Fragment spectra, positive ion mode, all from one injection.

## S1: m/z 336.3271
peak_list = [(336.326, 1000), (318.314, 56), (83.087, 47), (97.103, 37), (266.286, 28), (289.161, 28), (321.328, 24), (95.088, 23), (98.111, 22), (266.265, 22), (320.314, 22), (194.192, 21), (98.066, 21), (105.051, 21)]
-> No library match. No formula scored well. Elutes at 509 s.

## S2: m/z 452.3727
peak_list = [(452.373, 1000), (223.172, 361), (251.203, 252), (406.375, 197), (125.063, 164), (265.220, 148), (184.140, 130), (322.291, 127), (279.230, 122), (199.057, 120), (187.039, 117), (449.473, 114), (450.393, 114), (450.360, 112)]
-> Ion formula probably C25H51NNaO4+. Another ion of the same compound would help confirm this. Elutes at 509 s.

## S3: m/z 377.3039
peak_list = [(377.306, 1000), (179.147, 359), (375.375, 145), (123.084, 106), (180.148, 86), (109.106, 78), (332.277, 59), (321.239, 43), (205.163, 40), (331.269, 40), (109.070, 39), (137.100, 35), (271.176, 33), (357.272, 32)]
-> Ion formula probably C24H41O3+. A better scan would help confirm this. Elutes at 510 s.

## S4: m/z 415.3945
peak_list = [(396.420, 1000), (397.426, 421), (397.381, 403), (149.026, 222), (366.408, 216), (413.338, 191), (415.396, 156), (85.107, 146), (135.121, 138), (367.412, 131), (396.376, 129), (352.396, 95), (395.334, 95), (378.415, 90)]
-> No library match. No formula scored well. Elutes at 511 s.

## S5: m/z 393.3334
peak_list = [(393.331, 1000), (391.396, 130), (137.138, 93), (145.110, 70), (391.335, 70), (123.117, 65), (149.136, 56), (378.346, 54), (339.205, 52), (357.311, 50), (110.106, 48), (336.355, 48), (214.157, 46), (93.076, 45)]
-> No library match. No formula scored well. Elutes at 513 s.

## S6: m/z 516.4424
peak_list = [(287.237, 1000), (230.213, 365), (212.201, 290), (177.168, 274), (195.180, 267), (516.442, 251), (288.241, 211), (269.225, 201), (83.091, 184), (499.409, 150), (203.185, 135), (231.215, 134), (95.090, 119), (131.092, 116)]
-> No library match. Tentative formulas, best first: C33H58NO3+, score 0.13. Elutes at 513 s.

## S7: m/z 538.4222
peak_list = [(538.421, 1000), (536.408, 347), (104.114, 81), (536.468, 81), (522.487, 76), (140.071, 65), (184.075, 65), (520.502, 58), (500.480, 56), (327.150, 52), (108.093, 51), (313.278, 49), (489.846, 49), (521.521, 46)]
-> Ion formula probably C30H61KNO4+. Another ion of the same compound would help confirm this. Elutes at 513 s.

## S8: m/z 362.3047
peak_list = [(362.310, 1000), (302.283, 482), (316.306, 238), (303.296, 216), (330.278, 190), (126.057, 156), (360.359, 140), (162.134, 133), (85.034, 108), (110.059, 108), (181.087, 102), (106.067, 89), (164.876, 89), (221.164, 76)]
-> Ion formula probably C23H40NO2+. Elutes at 522 s.

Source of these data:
Sample origin: Homo sapiens
Instrument: impact
This injection: method: C18 reverse phase, ESI positive, Maxis Impact HD; extract: ethanol-water (9:1); time: day 2; material: feces; clinical group: healthy
Study: Malawi Legume Study
